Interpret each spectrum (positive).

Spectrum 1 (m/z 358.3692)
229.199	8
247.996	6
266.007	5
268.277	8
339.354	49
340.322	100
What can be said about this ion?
Ion formula probably C22H48NO2+. Eluted at 1705 s.

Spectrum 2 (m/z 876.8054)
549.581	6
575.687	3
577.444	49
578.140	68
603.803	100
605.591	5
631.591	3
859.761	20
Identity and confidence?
Ion formula probably C55H106NO6+. Much of the strong signal is not assigned to this ion. Eluted at 1690 s.

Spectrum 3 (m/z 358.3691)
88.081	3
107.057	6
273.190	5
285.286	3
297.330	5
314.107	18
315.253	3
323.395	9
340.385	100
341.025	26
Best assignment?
Ion formula probably C22H48NO2+. Much of the strong signal is not assigned to this ion. Eluted at 1696 s.

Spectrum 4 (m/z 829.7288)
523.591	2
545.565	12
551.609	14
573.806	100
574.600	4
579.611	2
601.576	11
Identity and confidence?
Composition C51H98NaO6+; not identified further. This scan alone may not settle the call. Much of the strong signal is not assigned to this ion. Eluted at 1698 s.

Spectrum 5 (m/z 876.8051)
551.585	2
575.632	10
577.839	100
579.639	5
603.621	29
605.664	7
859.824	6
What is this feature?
Ion formula probably C55H106NO6+. This scan alone may not settle the call. Much of the strong signal is not assigned to this ion. Eluted at 1699 s.

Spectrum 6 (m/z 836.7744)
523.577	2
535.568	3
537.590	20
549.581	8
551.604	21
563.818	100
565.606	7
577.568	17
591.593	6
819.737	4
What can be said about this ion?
Ion formula probably C52H102NO6+. This scan alone may not settle the call. Much of the strong signal is not assigned to this ion. Eluted at 1684 s.

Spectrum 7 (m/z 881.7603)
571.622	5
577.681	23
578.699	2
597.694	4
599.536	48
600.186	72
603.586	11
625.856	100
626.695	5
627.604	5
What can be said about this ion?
Composition C55H102NaO6+; not identified further. This scan alone may not settle the call. Eluted at 1691 s.

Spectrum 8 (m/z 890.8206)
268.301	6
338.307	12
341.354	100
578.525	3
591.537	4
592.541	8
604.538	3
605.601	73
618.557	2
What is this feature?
Composition C56H108NO6+; not identified further. Eluted at 1703 s.

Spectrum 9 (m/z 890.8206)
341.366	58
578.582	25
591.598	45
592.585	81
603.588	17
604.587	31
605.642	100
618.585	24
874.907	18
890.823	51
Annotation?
Ion formula probably C56H108NO6+. Eluted at 1703 s.

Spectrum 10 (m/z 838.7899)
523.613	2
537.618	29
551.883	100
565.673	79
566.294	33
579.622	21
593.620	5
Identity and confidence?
Ion formula probably C52H104NO6+. Much of the strong signal is not assigned to this ion. Eluted at 1709 s.

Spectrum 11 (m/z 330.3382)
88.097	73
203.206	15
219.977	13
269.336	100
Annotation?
Composition C20H44NO2+; not identified further. Much of the strong signal is not assigned to this ion. Eluted at 1684 s.

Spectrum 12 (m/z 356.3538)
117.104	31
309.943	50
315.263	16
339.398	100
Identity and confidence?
Composition C22H46NO2+; not identified further. Much of the strong signal is not assigned to this ion. Eluted at 1699 s.

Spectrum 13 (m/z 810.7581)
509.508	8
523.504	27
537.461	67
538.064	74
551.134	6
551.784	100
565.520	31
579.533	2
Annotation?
Ion formula probably C50H100NO6+. Much of the strong signal is not assigned to this ion. Eluted at 1682 s.

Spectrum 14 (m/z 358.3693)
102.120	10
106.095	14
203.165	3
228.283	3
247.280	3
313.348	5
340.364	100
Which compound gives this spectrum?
Ion formula probably C22H48NO2+. Eluted at 1686 s.

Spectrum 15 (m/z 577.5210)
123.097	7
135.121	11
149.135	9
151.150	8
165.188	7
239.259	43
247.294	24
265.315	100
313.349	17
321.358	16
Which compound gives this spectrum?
Ion formula probably C37H69O4+. Much of the strong signal is not assigned to this ion. Eluted at 1696 s.

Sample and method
Source: Homo sapiens
Acquired on: LTQ Orbitrap Velos
Time: 48 h
Treatment: viral protein NSP12 plasmid
Strain: HEK293T
Material: cells
Title: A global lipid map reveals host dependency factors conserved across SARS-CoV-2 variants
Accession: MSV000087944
